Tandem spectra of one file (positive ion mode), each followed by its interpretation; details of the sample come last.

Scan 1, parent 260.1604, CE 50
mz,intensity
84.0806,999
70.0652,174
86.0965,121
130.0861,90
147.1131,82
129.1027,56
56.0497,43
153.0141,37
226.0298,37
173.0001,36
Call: C11H22N3O4+; most likely C11H21N3O4 as [M+H]+. No structure assigned. The spectrum may be mixed. It comes off at 827 s.
Peaks: m/z 147.1131 C6H15N2O2+ (loss of C5H7NO2); m/z 130.0861 C6H12NO2+ (loss of C5H10N2O2); m/z 129.1027 C6H13N2O+ (loss of C5H9NO3); m/z 86.0965 C5H12N+ (loss of C6H10N2O4); m/z 84.0806 C5H10N+ (loss of C6H12N2O4); m/z 70.0652 C4H8N+ (loss of C7H14N2O4); m/z 56.0497 C3H6N+

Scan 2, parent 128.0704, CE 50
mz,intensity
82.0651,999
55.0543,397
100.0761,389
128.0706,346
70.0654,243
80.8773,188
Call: C6H10NO2+; most likely C6H9NO2 as [M+H]+. No structure assigned. It comes off at 727 s.
Peaks: m/z 128.0706 precursor; m/z 100.0761 C5H10NO+ (loss of CO); m/z 82.0651 C5H8N+ (loss of CH2O2); m/z 70.0654 C4H8N+ (loss of C2H2O2); m/z 55.0543 C4H7+ (loss of C2H3NO2)

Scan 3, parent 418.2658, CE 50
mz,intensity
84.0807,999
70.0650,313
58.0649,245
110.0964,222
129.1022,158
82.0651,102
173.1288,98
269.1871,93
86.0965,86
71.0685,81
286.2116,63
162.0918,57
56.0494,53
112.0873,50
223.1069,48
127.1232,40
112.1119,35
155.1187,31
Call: Ion formula probably C18H36N5O6+. The call may need more than this one scan. The spectrum may be mixed. It comes off at 700 s.
Peaks: m/z 286.2116 C14H28N3O3+ (loss of C4H8N2O3); m/z 223.1069 C11H15N2O3+ (loss of C7H21N3O3); m/z 173.1288 C8H17N2O2+; m/z 162.0918 C10H12NO+; m/z 129.1022 C6H13N2O+; m/z 127.1232 C7H15N2+; m/z 112.0873 C5H10N3+; m/z 110.0964 C7H12N+; m/z 86.0965 C5H12N+; m/z 84.0807 C5H10N+; m/z 82.0651 C5H8N+; m/z 70.0650 C4H8N+; m/z 58.0649 C3H8N+; m/z 56.0494 C3H6N+

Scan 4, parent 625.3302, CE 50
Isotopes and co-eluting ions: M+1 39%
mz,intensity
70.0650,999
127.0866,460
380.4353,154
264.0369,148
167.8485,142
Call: Low-mass fragments fit 127.0866 C6H11N2O+, 70.0650 C4H8N+. Commonly read as 70.0650 (proline immonium), though other structures fit. It comes off at 799 s.

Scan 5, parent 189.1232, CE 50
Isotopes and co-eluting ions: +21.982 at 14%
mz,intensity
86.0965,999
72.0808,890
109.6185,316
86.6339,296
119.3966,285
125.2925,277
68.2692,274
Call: Ion formula C8H17N2O3+; adduct and structure open. Likely class: Carboxylic acids and derivatives. Possibly formed in the source. It comes off at 835 s.
Peaks: m/z 86.0965 C5H12N+ (loss of C3H5NO3); m/z 72.0808 C4H10N+ (loss of C4H7NO3)

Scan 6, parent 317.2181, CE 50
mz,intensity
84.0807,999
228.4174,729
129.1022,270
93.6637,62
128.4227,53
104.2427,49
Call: C14H29N4O4+; most likely C14H28N4O4 as [M+H]+. No structure assigned. Likely class: Polypeptides. It comes off at 738 s.
Peaks: m/z 129.1022 C6H13N2O+ (loss of C8H16N2O3); m/z 84.0807 C5H10N+

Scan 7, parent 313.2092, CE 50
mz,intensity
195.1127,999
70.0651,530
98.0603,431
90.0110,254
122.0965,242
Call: Low-mass fragments fit 98.0603 C5H8NO+, 70.0651 C4H8N+. Commonly read as 70.0651 (proline immonium), though other structures fit. It comes off at 797 s.

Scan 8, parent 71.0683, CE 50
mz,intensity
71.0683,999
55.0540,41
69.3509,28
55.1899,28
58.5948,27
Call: Ion formula C4H8N+; adduct and structure open. The selected precursor is its M+1 isotope peak. It comes off at 826 s.

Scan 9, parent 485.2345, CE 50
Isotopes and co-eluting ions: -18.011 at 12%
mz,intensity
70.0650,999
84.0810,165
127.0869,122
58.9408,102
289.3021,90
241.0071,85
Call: Ion formula probably C20H33N6O8+. It comes off at 764 s.
Peaks: m/z 127.0869 C6H11N2O+; m/z 84.0810 C5H10N+; m/z 70.0650 C4H8N+

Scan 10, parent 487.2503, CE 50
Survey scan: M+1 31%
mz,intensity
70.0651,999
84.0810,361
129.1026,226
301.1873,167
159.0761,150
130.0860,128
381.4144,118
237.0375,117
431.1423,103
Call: C20H35N6O8+; most likely C20H34N6O8 as [M+H]+. No structure assigned. Likely class: Polypeptides. A better scan would help confirm this. It comes off at 754 s.
Peaks: m/z 301.1873 C13H25N4O4+ (loss of C7H10N2O4); m/z 237.0375 C9H7N3O5+•; m/z 159.0761 C6H11N2O3+; m/z 130.0860 C6H12NO2+; m/z 129.1026 C6H13N2O+; m/z 84.0810 C5H10N+; m/z 70.0651 C4H8N+
Chance of each structure for C20H34N6O8 [M+H]+: CC(NC(=O)C(N)CC(=O)O)C(=O)NCC(=O)N1CCCC1C(=O)NC(CCCCN)C(=O)O (in silico), p=19%; something else, p=81%

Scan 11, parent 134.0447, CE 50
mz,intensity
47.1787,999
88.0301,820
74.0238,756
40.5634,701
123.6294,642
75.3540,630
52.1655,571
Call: Ion formula C4H8NO4+; adduct and structure open. A better scan would help confirm this. Some main peaks are unassigned, so the spectrum may be mixed. It comes off at 737 s.

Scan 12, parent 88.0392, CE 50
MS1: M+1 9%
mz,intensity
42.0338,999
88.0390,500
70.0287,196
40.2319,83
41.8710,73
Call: C3H6NO2+; most likely C3H5NO2 as [M+H]+. No structure assigned. Likely class: Carboxylic acids and derivatives. It comes off at 628 s.
Peaks: m/z 88.0390 precursor; m/z 70.0287 C3H4NO+ (loss of H2O); m/z 42.0338 C2H4N+ (loss of CH2O2)
Chance of each structure for C3H5NO2 [M+H]+: Dehydroalanine, C=C(N)C(=O)O, p=11%; aziridine-2-carboxylic acid, O=C(O)C1CN1, p=7%; something else, p=82%

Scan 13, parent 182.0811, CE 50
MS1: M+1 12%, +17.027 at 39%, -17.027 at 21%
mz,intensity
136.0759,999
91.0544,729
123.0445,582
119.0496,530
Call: Tentatively Tyrosine, NC(Cc1ccc(O)cc1)C(=O)O or a related isomer (C9H11NO3, [M+H]+). Likely class: Carboxylic acids and derivatives. It comes off at 630 s.
Peaks: m/z 136.0759 C8H10NO+ (loss of CH2O2); m/z 123.0445 C7H7O2+ (loss of C2H5NO); m/z 119.0496 C8H7O+ (loss of CH5NO2); m/z 91.0544 C7H7+ (loss of C2H5NO3)
Chance of each structure for C9H11NO3 [M+H]+: Tyrosine, NC(Cc1ccc(O)cc1)C(=O)O, p=43%; o-Tyrosine, NC(Cc1ccccc1O)C(=O)O, p=4%; 3-Hydroxyphenylalanine, NC(Cc1cccc(O)c1)C(=O)O, p=4%; something else, p=49%

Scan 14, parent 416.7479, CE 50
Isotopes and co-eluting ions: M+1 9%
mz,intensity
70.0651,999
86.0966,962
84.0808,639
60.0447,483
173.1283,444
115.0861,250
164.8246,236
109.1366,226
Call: Low-mass fragments fit 173.1283 C8H17N2O2+, 115.0861 C5H11N2O+, 86.0966 C5H12N+, 84.0808 C5H10N+, 70.0651 C4H8N+, 60.0447 C2H6NO+. Commonly read as 86.0966 (leucine or isoleucine immonium), 84.0808 (lysine or pipecolate immonium), 70.0651 (proline immonium), though other structures fit. It comes off at 773 s.

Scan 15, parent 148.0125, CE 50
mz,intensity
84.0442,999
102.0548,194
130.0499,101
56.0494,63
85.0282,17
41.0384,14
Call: No confident match or formula. It comes off at 658 s.

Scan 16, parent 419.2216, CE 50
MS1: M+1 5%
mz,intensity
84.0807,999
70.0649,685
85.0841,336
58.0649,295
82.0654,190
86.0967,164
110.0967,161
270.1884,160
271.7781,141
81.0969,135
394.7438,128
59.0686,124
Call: Low-mass fragments fit 110.0967 C7H12N+, 86.0967 C5H12N+, 84.0807 C5H10N+, 82.0654 C5H8N+, 70.0649 C4H8N+, 58.0649 C3H8N+. Commonly read as 86.0967 (leucine or isoleucine immonium), 84.0807 (lysine or pipecolate immonium), 70.0649 (proline immonium), though other structures fit. It comes off at 704 s.

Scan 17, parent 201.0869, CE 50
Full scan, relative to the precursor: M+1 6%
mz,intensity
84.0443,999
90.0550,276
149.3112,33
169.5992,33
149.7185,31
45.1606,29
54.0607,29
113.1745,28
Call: Ion formula C8H13N2O4+; adduct and structure open. Likely class: Carboxylic acids and derivatives. It comes off at 673 s.
Peaks: m/z 90.0550 C3H8NO2+ (loss of C5H5NO2); m/z 84.0443 C4H6NO+ (loss of C4H7NO3)
Chance of each structure for C8H12N2O4 [M+H]+: 2-[[(2S)-5-oxopyrrolidine-2-carbonyl]amino]propanoic acid, CC(NC(=O)C1CCC(=O)N1)C(=O)O, p=15%; something else, p=85%

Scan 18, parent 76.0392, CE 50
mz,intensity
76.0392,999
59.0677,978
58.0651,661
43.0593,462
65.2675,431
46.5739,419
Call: Ion formula probably C2H6NO2+. Some main peaks are unassigned, so the spectrum may be mixed. It comes off at 694 s.

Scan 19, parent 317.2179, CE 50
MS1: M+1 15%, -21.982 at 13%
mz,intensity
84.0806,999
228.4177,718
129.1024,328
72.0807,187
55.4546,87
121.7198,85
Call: C14H29N4O4+; most likely C14H28N4O4 as [M+H]+. No structure assigned. Likely class: Polypeptides. It comes off at 713 s.
Peaks: m/z 129.1024 C6H13N2O+ (loss of C8H16N2O3); m/z 84.0806 C5H10N+; m/z 72.0807 C4H10N+

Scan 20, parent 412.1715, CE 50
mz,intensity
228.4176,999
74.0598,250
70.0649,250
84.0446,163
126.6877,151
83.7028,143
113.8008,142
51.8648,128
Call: Ion formula C18H26N3O8+; adduct and structure open. A better scan would help confirm this. Some main peaks are unassigned, so the spectrum may be mixed. It comes off at 676 s.

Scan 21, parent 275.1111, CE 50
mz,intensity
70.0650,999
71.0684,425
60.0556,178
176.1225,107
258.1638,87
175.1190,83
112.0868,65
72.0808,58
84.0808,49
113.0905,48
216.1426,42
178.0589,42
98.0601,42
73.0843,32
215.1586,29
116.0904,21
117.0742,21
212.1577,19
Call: [M+Na]+ of C11H16N4O3; probably Pro-His, O=C(O)C(Cc1cnc[nH]1)NC(=O)C1CCCN1 or a near isomer. Likely class: Carboxylic acids and derivatives. Another ion of the same compound would help confirm this. The spectrum may be mixed. It comes off at 721 s.
Peaks: m/z 178.0589 C6H9N3NaO2+ (loss of C5H7NO); m/z 112.0868 C5H10N3+ (loss of C6H6NNaO3); m/z 98.0601 C5H8NO+ (loss of C6H8N3NaO2); m/z 84.0808 C5H10N+ (loss of C6H6N3NaO3); m/z 72.0808 C4H10N+; m/z 70.0650 C4H8N+

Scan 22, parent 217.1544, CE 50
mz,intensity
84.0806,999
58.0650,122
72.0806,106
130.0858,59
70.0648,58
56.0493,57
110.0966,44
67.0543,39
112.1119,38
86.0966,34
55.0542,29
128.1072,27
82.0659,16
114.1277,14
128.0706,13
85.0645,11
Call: [M+H]+ of C10H20N2O3; best candidate, uncertain: N2-acetyl,N6,N6-dimethyllysine, CC(=O)NC(CCCCN(C)C)C(=O)O. Likely class: Carboxylic acids and derivatives. The spectrum may be mixed. It comes off at 861 s.
Peaks: m/z 130.0858 C6H12NO2+ (loss of C4H9NO); m/z 110.0966 C7H12N+ (loss of C3H9NO3); m/z 84.0806 C5H10N+ (loss of C5H11NO3); m/z 72.0806 C4H10N+ (loss of C6H11NO3); m/z 70.0648 C4H8N+ (loss of C6H13NO3); m/z 58.0650 C3H8N+ (loss of C7H13NO3); m/z 56.0493 C3H6N+ (loss of C7H15NO3)
Chance of each structure for C10H20N2O3 [M+H]+: N2-acetyl,N6,N6-dimethyllysine, CC(=O)NC(CCCCN(C)C)C(=O)O, p=66%; something else, p=34%

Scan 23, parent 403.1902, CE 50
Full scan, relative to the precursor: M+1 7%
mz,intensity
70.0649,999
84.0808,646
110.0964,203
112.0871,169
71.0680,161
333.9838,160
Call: Low-mass fragments fit 112.0871 C5H10N3+, 110.0964 C7H12N+, 84.0808 C5H10N+, 70.0649 C4H8N+. Commonly read as 84.0808 (lysine or pipecolate immonium), 70.0649 (proline immonium), though other structures fit. Formula candidates: C13H28N6NaO7+ (score 0.09, explains 77%). It comes off at 760 s.

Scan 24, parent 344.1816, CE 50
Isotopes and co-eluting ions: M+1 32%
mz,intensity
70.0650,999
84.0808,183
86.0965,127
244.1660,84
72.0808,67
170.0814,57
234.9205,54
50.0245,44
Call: Tentatively Pro-Val-Glu, CC(C)C(NC(=O)C1CCCN1)C(=O)NC(CCC(=O)O)C(=O)O or a related isomer (C15H25N3O6, [M+H]+). It comes off at 588 s.
Peaks: m/z 244.1660 C11H22N3O3+ (loss of C4H4O3); m/z 170.0814 C8H12NO3+ (loss of C7H14N2O3); m/z 86.0965 C5H12N+; m/z 84.0808 C5H10N+; m/z 72.0808 C4H10N+; m/z 70.0650 C4H8N+
Chance of each structure for C15H25N3O6 [M+H]+: Pro-Val-Glu, CC(C)C(NC(=O)C1CCCN1)C(=O)NC(CCC(=O)O)C(=O)O, p=70%; something else, p=30%

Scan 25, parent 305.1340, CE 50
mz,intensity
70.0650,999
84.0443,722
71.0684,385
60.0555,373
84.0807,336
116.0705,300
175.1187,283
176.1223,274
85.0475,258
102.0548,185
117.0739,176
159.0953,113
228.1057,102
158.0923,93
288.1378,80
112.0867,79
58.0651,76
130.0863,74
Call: Ion formula probably C12H21N2O7+. The spectrum may be mixed. It comes off at 851 s.
Peaks: m/z 130.0863 C6H12NO2+ (loss of C6H9NO5); m/z 116.0705 C5H10NO2+ (loss of C7H11NO5); m/z 102.0548 C4H8NO2+; m/z 84.0807 C5H10N+; m/z 84.0443 C4H6NO+; m/z 70.0650 C4H8N+; m/z 58.0651 C3H8N+

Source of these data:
Sample origin: Escherichia coli
Mass spectrometer: Thermo Orbitrap Exploris 240
Dose: 4x MIC
Material: culture supernatant
Time: 0 h
Strain: clinical isolate
Dataset: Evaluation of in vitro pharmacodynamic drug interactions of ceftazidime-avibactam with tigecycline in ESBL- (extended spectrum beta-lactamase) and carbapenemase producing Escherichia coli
